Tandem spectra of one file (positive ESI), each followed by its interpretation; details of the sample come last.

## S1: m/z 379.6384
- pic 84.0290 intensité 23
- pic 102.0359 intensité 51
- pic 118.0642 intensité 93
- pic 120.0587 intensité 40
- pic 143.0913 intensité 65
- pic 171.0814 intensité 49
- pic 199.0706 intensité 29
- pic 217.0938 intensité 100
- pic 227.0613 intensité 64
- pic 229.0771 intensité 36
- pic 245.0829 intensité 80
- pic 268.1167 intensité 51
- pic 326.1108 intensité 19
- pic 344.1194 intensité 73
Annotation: Fragments with one fitting formula: 143.0913 C5H11N4O+, 118.0642 C8H8N+. No confident formula. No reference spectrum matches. Observed at 160 s.

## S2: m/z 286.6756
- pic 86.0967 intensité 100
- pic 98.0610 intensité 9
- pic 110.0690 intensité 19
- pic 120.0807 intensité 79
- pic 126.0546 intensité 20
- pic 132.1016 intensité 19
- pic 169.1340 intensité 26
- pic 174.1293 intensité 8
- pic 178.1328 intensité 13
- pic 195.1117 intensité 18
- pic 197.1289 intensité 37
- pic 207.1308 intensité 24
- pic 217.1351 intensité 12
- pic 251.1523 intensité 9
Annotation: Fragments with one fitting formula: 86.0967 C5H12N+. No confident formula. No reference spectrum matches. Observed at 165 s.

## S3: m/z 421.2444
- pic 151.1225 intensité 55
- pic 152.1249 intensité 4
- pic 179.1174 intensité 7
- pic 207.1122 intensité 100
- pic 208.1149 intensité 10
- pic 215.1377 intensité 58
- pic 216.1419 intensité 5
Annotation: Likely formula C21H32N4O5 ([M+H]+, ion C21H33N4O5+). Class: Carboxylic acids and derivatives. (p = 0.84). Observed at 176 s.
Fragment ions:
151.1225 C9H15N2+
179.1174 C10H15N2O+
207.1122 C11H15N2O2+
215.1377 C10H19N2O3+

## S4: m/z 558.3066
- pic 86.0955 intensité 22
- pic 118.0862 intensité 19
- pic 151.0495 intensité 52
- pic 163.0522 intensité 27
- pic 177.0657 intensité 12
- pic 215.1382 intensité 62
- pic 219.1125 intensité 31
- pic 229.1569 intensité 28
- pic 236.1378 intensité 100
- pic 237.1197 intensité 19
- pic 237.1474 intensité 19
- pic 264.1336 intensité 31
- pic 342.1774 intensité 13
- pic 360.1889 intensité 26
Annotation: Fragments with one fitting formula: 118.0862 C5H12NO2+, 86.0955 C5H12N+. No confident formula. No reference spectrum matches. Observed at 178 s.

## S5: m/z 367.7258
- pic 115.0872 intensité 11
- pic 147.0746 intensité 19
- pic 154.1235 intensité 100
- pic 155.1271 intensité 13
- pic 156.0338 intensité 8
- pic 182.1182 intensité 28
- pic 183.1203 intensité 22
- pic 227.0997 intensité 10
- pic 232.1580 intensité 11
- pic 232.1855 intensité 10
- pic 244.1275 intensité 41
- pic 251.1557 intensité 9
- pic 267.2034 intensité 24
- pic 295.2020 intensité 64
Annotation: Fragments with one fitting formula: 115.0872 C5H11N2O+. No confident formula. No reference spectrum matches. Observed at 181 s.

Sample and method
Source given for the study: Homo sapiens
Mass spectrometer: maXis
Strain: Streptococcus sp. AS20
Setting: aerobic
Extract: SPE, 100% methanol elution
Material: culture supernatant
Method: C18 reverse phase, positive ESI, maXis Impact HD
Medium: tryptic soy broth
Dataset: HMP cultures full set
Accession: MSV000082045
